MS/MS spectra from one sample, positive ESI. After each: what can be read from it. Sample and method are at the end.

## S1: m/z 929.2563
317.065:100[C16H13O7+] 127.037:18[C6H7O3+] 187.060:14[C8H11O5+] 177.051:12 433.136:10[C18H25O12+] 271.081:8[C12H15O7+] 623.150:7[C17H35O24+] 103.039:7[C4H7O3+] 318.071:7 159.098:6 925.001:6 767.194:6[C34H39O20+] 463.140:6 128.042:5 229.041:5 390.167:5 425.100:5[C26H17O6+] 317.002:5 335.140:5[C25H19O+] 146.052:5 231.052:5 451.140:5 245.074:5 325.100:5 385.118:5[C28H17O2+] 769.206:5[C30H41O23+] 359.071:4 379.071:4 768.202:4 237.016:4 246.048:4 615.206:4 119.045:4 194.082:4 256.072:4 289.085:4[C19H13O3+]
Annotation?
C40H49O25+; most likely C40H52O27 as [M+H-2H2O]+. No structure assigned. Likely class: Flavonoids. Observed at 170 s.

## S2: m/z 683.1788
377.086:100[C18H17O9+] 378.089:29 347.039:18[C16H11O9+] 362.060:13 301.114:7[C10H21O10+] 271.127:7 319.046:7[C15H11O8+] 97.027:7[C5H5O2+] 344.057:6 348.035:6 353.094:6 163.058:6[C6H11O5+] 637.191:5 206.080:5 357.148:5[C24H21O3+] 187.060:5[C8H11O5+] 415.159:5[C19H27O10+] 167.108:5[C10H15O2+] 205.089:5 501.311:5 335.129:5 683.174:4[precursor] 253.111:4 338.138:4 524.197:4 401.130:4[C14H25O13+]
What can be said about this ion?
Best ion formula, uncertain: C30H35O18+. Observed at 179 s.

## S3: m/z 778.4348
778.436:100[precursor] 761.417:5[C32H66NaO18+ (NH3 lost)] 309.193:5 334.188:4 454.262:4 751.437:3 212.136:3 648.326:3 244.105:3 750.434:3 351.213:3 306.188:2[C14H28NO6+] 206.039:2 664.217:2 752.445:2 171.099:2 480.233:2 265.151:2 690.357:2 353.120:2 302.093:2 577.290:2 358.184:2 690.399:2 195.124:2[C8H19O5+] 636.349:2 689.404:2 775.305:2 143.103:2 194.126:2 335.189:2 553.629:2 168.095:2 369.120:2 407.198:2 615.233:2
What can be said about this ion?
Best ion formula, uncertain: C32H69NNaO18+. This ion alone may not settle the call. Observed at 179 s.

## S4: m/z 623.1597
317.064:100[C16H13O7+] 318.069:29 127.036:11 207.070:8 302.050:8 145.047:7 149.093:5 175.038:5[C10H7O3+]
What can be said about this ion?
[M+H]+ of C28H30O16; a weak lead is COc1cc(-c2oc3cc(O)cc(O)c3c(=O)c2OC2OC(COC(=O)CC(C)(O)CC(=O)O)C(O)C(O)C2O)ccc1O or something close to it. Observed at 181 s.
Chance of each structure for C28H30O16 [M+H]+: COc1cc(-c2oc3cc(O)cc(O)c3c(=O)c2OC2OC(COC(=O)CC(C)(O)CC(=O)O)C(O)C(O)C2O)ccc1O (53%); none of these (47%)

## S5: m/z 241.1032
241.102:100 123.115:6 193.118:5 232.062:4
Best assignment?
Composition C10H18NaO5+; not identified further. This ion alone may not settle the call. Observed at 168 s.

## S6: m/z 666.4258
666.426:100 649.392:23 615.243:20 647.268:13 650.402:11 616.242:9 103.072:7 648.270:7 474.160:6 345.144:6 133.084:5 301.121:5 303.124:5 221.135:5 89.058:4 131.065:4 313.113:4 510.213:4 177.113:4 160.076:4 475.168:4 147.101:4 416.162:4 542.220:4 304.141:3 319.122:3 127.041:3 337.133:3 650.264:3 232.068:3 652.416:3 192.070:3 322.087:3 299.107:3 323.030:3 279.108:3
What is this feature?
Best ion formula, uncertain: C29H64NO15+. Observed at 183 s.

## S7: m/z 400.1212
152.069:100[C8H10NO2+] 134.058:26[C8H8NO+] 135.065:16[C5H11O4+] 85.061:15 243.149:14 143.101:10 107.094:10 307.094:9 284.115:9 315.109:9 353.083:9[C16H17O9+ (CH5NO lost)] 133.088:8 153.069:8 135.118:8 301.020:8 331.037:7 95.082:7 288.110:7[C12H18NO7+] 150.096:7 302.201:6 91.061:6 191.030:6 193.078:6 369.086:6 243.066:6[C14H11O4+] 102.065:5 145.097:5 148.985:5 207.063:5[C11H11O4+] 219.165:5 226.101:5 231.050:5[C9H11O7+] 237.197:5 159.114:5 164.145:5 382.228:5
Identity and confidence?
C17H22NO10+; most likely C17H21NO10 as [M+H]+. No structure assigned. This scan alone may not settle the call. Observed at 176 s.
Chance of each structure for C17H21NO10 [M+H]+: CNc1ccccc1C(=O)OC1OC(COC(=O)CC(=O)O)C(O)C(O)C1O (in silico) (12%); none of these (88%)

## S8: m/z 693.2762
337.138:100[C16H21N2O6+] 301.116:79[C16H17N2O4+] 319.130:79 259.107:75[C14H15N2O3+] 204.064:69[C11H10NO3+] 538.218:33 302.120:22 207.064:22[C11H11O4+] 338.143:21 691.290:20 166.078:18 172.039:17[C10H6NO2+] 675.282:14 320.121:13[C15H18N3O5+] 693.280:11[precursor] 506.183:11[C28H28NO8+] 214.082:11[C8H12N3O4+] 273.118:10 267.135:10 339.148:10 325.124:10 676.257:10 225.124:9 285.177:9[C9H25N4O6+] 540.243:9 143.082:9[C6H11N2O2+] 691.153:9 173.103:8[C6H13N4O2+] 228.092:8 307.113:8 327.296:8 174.086:8[C6H12N3O3+] 227.070:8[C14H11O3+] 208.064:8 150.063:8 175.109:8
What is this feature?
C35H41N4O11+; most likely C35H40N4O11 as [M+H]+. No structure assigned. This scan alone may not settle the call. Observed at 171 s.

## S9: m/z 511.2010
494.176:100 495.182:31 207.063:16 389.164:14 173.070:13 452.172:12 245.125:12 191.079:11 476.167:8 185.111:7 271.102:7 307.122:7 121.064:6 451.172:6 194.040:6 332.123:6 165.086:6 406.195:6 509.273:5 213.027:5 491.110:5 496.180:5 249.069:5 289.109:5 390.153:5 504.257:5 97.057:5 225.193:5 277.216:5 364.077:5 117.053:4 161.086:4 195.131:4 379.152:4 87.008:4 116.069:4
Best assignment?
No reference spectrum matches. Tentative formulas, best first: C25H30F3N2O6+ (score 0.22, explains 97%); C23H29F2N4O7+ (score 0.15, explains 97%). Precursor loses NH3 to 494.176. Observed at 182 s.

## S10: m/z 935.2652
301.069:100[C16H13O6+] 463.125:43 667.159:41[C22H35O23+] 302.061:33 286.043:30 609.173:27 377.053:21[C10H17O15+] 314.006:19 317.063:18[C16H13O7+] 318.065:18 301.041:17[C8H13O12+] 665.136:16 931.436:15 304.094:14 151.088:14 361.152:14 393.043:14[C17H13O11+] 168.080:13 349.123:13[C25H17O2+] 353.168:13 783.287:13 253.102:12[C20H13+] 281.054:12 303.078:12 177.054:12[C10H9O3+] 517.176:12[C19H33O16+] 451.202:11 932.365:11 181.082:10 283.100:10[C10H19O9+] 628.199:10 667.258:10 302.143:10 359.040:10[C17H11O9+] 610.153:10 685.167:10[C22H37O24+]
Best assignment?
Best ion formula, uncertain: C39H51O26+. Observed at 168 s.
Chance of each structure for C39H50O26 [M+H]+: COc1c(O)cc2c(=O)c(-c3ccccc3OC3OC(CO)C(O)(C4OCC(O)C(O)C4O)C(O)(OC4OC(CO)C(O)C(O)C4O)C3O)coc2c1OC1OC(CO)C(O)C(O)C1O (5%); COc1cc(-c2oc3cc(O)cc(O)c3c(=O)c2OC2OC(CO)C(O)C(OC3OC(CO)C(O)C(O)C3O)C2OC2OCC(O)C(O)C2O)ccc1OC1OC(CO)C(O)C(O)C1O (5%); none of these (90%)

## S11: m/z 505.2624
257.211:100[C15H29O3+] 239.200:33[C15H27O2+] 227.196:22 191.176:21 258.211:15 85.064:14[C5H9O+] 225.186:13[C14H25O2+] 147.115:12[C11H15+] 119.083:12 127.040:10 139.112:10[C9H15O+] 210.191:9 165.088:9 221.189:9[C15H25O+] 109.099:8 231.042:8 203.175:8 145.044:8 147.045:8[C9H7O2+] 153.126:8[C10H17O+] 307.089:8 149.131:7[C11H17+] 239.161:7[C14H23O3+] 259.210:7 294.113:7 503.224:7 194.054:7 203.022:7 209.187:7 327.190:6 236.136:6 505.266:6[precursor] 122.101:6 471.061:6 171.120:6 477.953:6
Annotation?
Best ion formula, uncertain: C24H41O11+. This scan alone may not settle the call. Observed at 181 s.

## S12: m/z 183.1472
156.136:100[C9H18NO+ (HCN lost)] 183.145:36 157.141:16 85.064:11[C5H9O+ (C5H10N2 lost)] 124.952:11 156.099:11 140.961:9 159.958:8 179.955:8 149.053:8 112.954:8 161.935:7 107.048:7 111.081:7[C7H11O+ (C3H8N2 lost)] 113.956:6
What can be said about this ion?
C10H19N2O+; most likely C10H18N2O as [M+H]+. No structure assigned. This scan alone may not settle the call. Observed at 177 s.

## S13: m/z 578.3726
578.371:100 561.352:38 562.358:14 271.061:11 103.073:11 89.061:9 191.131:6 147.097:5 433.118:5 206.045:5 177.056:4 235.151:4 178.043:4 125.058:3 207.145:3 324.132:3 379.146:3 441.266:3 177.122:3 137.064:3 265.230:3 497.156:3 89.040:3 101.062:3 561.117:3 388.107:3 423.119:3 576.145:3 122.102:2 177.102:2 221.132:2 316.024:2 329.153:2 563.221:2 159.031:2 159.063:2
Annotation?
Composition C25H56NO13+; not identified further. This scan alone may not settle the call. Observed at 168 s.

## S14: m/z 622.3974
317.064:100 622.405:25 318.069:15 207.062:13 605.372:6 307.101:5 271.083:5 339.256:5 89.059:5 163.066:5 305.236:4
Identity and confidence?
Best ion formula, uncertain: C27H60NO14+. This scan alone may not settle the call. Observed at 173 s.

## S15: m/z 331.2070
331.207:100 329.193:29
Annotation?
Best ion formula, uncertain: C15H32NaO6+. This ion alone may not settle the call. Observed at 180 s.

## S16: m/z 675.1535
675.156:100[precursor] 349.122:48 329.081:24 672.373:19 673.319:18 245.115:18 165.090:16 350.131:16 347.075:14 313.115:13 151.037:13 349.155:12 348.077:11 671.402:11 167.107:11[C10H15O2+] 187.078:11 146.062:10 288.151:10 322.098:10 522.242:10 656.426:10 377.084:10 558.551:10 278.032:10 433.026:10[C15H13O15+] 578.738:10 127.007:9 284.182:9 346.165:9 353.015:9[C14H9O11+] 186.052:9 339.119:9 338.142:9 673.248:9 169.162:8 318.119:8
Which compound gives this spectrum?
Best ion formula, uncertain: C29H32NaO17+. Observed at 177 s.

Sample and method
Source: Citrus sinensis
MS platform: maXis 4G
Extract: ethanol (100%)
Material: leaf
Project: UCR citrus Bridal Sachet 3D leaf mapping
